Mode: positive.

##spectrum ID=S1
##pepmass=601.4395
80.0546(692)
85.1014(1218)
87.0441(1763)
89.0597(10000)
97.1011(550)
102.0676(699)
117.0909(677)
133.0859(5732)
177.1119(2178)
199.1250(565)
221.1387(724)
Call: Small ions: 133.0859 C6H13O3+, 97.1011 C7H13+, 89.0597 C4H9O2+, 87.0441 C4H7O2+, 85.1014 C6H13+. Retention 11.7 min.

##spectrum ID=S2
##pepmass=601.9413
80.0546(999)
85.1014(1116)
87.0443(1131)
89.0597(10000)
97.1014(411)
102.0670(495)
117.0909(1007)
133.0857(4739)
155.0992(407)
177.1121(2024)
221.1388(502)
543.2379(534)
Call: Small ions: 89.0597 C4H9O2+, 87.0443 C4H7O2+, 85.1014 C6H13+. Retention 11.7 min.

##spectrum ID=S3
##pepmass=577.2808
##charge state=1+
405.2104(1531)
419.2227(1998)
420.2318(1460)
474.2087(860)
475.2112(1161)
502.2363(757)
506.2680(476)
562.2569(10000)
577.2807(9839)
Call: Formula candidates: C29H46NaO8S+, score 0.14. Retention 12.4 min.

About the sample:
Source given for the study: environmental samples
Acquired on: Q Exactive
Sample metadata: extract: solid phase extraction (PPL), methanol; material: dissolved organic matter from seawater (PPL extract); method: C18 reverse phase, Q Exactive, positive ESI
Project: Lab ETNP 2017 and 2018
Accession: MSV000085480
